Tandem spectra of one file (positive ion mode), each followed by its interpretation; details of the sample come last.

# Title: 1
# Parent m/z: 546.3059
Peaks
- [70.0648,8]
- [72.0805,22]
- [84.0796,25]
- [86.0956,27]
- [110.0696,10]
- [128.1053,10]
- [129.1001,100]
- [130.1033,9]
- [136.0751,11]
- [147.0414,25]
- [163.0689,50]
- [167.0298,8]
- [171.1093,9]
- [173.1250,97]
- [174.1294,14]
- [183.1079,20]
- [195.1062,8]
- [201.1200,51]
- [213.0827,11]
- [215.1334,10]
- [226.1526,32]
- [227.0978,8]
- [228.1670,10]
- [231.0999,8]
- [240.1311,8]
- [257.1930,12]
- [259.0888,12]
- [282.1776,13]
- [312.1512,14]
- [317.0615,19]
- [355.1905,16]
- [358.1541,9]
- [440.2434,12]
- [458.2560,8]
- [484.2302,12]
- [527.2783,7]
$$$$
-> Tentative composition C30H44NO8+. The call may need more than this one scan. Some main peaks are unassigned, so the spectrum may be mixed. Eluted at 3.0 min.

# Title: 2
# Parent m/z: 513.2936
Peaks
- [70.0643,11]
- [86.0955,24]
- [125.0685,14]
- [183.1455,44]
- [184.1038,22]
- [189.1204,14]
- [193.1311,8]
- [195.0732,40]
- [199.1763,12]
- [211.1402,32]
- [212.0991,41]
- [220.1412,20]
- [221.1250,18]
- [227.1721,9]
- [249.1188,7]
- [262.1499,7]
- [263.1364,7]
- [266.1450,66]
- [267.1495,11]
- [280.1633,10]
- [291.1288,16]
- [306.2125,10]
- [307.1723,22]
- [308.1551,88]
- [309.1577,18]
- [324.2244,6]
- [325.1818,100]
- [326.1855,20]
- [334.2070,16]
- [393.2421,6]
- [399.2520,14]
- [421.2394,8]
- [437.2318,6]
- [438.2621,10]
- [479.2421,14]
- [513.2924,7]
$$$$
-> Losses from the precursor: C2H5NO2 to 438.2621. Fragments with one fitting formula: 86.0955 C5H12N+, 70.0643 C4H8N+. Commonly read as 86.0955 (leucine or isoleucine immonium), though other structures fit. Eluted at 3.1 min.

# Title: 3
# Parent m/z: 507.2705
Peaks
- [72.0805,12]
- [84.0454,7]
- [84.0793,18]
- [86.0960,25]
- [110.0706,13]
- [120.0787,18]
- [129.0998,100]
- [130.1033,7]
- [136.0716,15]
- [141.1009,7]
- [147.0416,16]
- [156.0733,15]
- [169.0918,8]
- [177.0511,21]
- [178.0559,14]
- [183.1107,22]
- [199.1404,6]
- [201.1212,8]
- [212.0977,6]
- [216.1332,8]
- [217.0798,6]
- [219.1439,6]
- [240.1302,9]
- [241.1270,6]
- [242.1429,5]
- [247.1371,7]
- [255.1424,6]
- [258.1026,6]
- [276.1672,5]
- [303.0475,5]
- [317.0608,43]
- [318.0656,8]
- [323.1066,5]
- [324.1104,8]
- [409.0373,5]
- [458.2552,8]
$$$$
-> Fragments with one fitting formula: 110.0706 C5H8N3+, 86.0960 C5H12N+, 72.0805 C4H10N+. Commonly read as 86.0960 (leucine or isoleucine immonium), though other structures fit. Eluted at 3.1 min.

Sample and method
Sample origin: Solanum tuberosum
Instrument: maXis
Preparation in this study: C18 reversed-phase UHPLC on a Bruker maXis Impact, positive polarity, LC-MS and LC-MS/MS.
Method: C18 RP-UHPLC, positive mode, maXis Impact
Dataset: Food potato 2018
Keywords: Food, potato
